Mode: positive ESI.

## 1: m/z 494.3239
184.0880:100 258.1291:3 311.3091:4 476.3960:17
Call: Tentative composition C24H49NO7P+. Another ion of the same compound would help confirm this. Estimated probability 0.67. It comes off at 895 s.

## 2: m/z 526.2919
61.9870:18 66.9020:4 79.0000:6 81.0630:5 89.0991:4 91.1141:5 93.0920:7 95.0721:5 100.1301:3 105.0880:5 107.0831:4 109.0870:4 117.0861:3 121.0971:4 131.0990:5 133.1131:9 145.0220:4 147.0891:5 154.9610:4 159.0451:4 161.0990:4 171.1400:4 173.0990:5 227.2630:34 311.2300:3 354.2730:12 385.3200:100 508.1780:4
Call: Tentative composition C27H45NO7P+. This scan alone may not settle the call. It comes off at 895 s.

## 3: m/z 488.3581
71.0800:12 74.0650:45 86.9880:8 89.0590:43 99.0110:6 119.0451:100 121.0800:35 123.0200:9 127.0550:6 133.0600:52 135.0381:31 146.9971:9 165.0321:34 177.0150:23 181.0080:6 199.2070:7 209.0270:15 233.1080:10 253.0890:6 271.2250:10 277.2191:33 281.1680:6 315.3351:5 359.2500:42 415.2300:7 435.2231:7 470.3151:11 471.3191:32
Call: Composition C26H50NO7+; not identified further. This scan alone may not settle the call. Some main peaks are unassigned, so the spectrum may be mixed. It comes off at 895 s.

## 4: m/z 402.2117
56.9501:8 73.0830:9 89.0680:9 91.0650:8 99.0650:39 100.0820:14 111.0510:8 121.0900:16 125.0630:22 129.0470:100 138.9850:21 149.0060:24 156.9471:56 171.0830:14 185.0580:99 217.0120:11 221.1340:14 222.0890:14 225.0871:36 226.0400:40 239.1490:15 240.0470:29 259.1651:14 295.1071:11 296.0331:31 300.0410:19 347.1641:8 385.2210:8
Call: Reads as siloxane background ion. This scan alone may not settle the call. Estimated probability 0.93. It comes off at 895 s.

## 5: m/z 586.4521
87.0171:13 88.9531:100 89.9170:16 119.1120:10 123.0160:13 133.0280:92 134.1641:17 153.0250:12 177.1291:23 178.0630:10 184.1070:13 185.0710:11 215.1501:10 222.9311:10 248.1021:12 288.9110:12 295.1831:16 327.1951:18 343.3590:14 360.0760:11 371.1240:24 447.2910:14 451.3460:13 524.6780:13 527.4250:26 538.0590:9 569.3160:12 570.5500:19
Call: Composition C29H64NO10+; not identified further. This scan alone may not settle the call. Some main peaks are unassigned, so the spectrum may be mixed. It comes off at 896 s.

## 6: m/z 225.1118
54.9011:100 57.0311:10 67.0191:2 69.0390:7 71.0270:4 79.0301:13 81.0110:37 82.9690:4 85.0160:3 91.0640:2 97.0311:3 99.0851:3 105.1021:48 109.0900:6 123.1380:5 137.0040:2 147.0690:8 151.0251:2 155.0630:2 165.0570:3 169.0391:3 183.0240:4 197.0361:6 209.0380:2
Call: Composition C12H17O4+; not identified further. This scan alone may not settle the call. Some main peaks are unassigned, so the spectrum may be mixed. It comes off at 896 s.

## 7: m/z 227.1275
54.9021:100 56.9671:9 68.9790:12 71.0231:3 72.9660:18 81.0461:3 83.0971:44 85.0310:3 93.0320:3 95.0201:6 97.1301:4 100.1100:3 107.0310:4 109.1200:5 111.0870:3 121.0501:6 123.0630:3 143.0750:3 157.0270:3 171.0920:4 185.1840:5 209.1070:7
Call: Tentative composition C12H19O4+. This scan alone may not settle the call. Some main peaks are unassigned, so the spectrum may be mixed. It comes off at 896 s.

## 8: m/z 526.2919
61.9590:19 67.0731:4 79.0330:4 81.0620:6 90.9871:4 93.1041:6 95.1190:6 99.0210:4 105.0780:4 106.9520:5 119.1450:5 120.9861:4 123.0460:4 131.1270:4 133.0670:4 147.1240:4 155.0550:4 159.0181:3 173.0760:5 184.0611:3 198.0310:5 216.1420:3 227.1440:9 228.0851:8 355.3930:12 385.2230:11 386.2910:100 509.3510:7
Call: Composition C27H45NO7P+; not identified further. This scan alone may not settle the call. It comes off at 896 s.

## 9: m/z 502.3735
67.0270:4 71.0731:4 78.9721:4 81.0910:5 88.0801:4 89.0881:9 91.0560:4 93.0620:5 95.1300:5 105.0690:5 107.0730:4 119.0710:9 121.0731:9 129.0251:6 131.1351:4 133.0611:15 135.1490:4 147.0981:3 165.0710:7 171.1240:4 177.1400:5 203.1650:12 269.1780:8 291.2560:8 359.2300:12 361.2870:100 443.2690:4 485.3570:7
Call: Tentative composition C27H52NO7+. This scan alone may not settle the call. Some main peaks are unassigned, so the spectrum may be mixed. It comes off at 896 s.

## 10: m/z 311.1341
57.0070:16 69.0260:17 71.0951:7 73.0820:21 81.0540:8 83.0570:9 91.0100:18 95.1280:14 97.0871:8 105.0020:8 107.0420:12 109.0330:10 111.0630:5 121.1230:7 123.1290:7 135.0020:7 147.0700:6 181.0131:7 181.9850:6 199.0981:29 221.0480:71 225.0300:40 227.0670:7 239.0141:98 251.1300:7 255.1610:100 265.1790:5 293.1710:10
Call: Reads as metal adduct ion. This scan alone may not settle the call. Estimated probability 0.85. It comes off at 896 s.

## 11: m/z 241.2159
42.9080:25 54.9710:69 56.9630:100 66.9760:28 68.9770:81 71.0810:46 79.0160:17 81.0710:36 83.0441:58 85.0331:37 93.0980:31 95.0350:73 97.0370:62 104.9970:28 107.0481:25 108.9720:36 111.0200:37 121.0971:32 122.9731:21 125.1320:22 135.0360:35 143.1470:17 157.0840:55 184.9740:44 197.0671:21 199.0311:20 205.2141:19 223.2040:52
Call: Mass differences fit H2O to 223.2040. It comes off at 896 s.

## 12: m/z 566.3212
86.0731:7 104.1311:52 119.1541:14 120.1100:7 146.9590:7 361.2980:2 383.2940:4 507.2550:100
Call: Composition C28H50NNaO7P+; not identified further. This scan alone may not settle the call. Some main peaks are unassigned, so the spectrum may be mixed. It comes off at 897 s.

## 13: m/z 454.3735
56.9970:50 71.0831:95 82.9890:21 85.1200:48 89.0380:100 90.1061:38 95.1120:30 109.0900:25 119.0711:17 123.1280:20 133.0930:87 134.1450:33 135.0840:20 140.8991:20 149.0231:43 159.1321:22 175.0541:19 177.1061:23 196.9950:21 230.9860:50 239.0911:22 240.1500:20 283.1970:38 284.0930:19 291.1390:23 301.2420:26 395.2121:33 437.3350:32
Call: Composition C23H52NO7+; not identified further. This scan alone may not settle the call. Some main peaks are unassigned, so the spectrum may be mixed. It comes off at 897 s.

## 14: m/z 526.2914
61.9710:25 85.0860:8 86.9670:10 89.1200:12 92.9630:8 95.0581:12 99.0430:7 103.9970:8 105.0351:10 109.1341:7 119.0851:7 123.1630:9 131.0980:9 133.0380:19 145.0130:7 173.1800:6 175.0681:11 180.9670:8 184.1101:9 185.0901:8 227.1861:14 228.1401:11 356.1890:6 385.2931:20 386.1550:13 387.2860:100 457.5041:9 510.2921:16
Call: Composition C27H45NO7P+; not identified further. This scan alone may not settle the call. It comes off at 897 s.

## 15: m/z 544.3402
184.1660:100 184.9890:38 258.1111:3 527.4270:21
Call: Composition C28H51NO7P+; not identified further. This scan alone may not settle the call. Some main peaks are unassigned, so the spectrum may be mixed. It comes off at 898 s.

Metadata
Sample origin: Homo sapiens
Mass spectrometer: Orbitrap Eclipse
Preparation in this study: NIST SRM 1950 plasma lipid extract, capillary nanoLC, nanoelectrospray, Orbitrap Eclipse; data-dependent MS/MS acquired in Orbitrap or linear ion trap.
Sample metadata: material: plasma (NIST SRM 1950 reference material); method: MS/MS in quadrupole linear ion trap
Title: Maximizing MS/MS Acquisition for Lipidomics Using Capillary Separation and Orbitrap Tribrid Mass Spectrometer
Keywords: lipidomics, nanoLC, tribrid instrument
